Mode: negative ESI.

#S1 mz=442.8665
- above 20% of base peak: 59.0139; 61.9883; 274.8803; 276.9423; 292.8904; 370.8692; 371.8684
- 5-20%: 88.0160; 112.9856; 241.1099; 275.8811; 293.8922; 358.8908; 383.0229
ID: Reads as inorganic or metal-containing ion. (p = 0.80) The spectrum may be mixed. Observed at 49 s. Energy setting: 30.

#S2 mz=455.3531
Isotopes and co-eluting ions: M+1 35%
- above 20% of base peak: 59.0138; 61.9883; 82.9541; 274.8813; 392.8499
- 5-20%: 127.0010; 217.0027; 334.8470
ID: Best ion formula, uncertain: C30H47O3-. Much of the strong signal is not assigned to this ion. Observed at 108 s. Energy setting: 30.

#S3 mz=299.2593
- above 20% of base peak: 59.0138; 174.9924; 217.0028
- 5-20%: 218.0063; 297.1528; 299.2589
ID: Best ion formula, uncertain: C18H35O3-. Much of the strong signal is not assigned to this ion. The spectrum may be mixed. Observed at 473 s. Energy setting: 30.

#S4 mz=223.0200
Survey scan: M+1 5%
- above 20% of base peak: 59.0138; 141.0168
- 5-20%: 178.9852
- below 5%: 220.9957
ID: Likely salt cluster ion: C6H9O6Na2-. (p = 0.97). Observed at 591 s. Energy setting: 30.

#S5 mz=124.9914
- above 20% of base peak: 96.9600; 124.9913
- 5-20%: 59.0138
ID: Likely Ethyl sulfate, CCOS(=O)(=O)O (C2H6O4S, [M-H]-). Class: Organic sulfuric acids and derivatives. (p = 0.88). Observed at 592 s. Energy setting: 30.
Ranked candidates for C2H6O4S [M-H]-: Ethyl sulfate, CCOS(=O)(=O)O, p=0.88; other, p=0.12
Peaks: 124.9913 C2H5O4S- (precursor); 96.9600 HO4S- hydrogen sulfate; 59.0138 C2H3O2- (loss of H2O2S)

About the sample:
Organism or sample type: Homo sapiens
Mass spectrometer: Thermo Q Exactive Orbitrap
Preparation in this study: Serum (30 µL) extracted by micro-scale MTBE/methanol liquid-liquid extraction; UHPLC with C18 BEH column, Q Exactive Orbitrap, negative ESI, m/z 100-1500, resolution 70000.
Clinical group: healthy control
Material: blood serum
Treatment: placebo
Sample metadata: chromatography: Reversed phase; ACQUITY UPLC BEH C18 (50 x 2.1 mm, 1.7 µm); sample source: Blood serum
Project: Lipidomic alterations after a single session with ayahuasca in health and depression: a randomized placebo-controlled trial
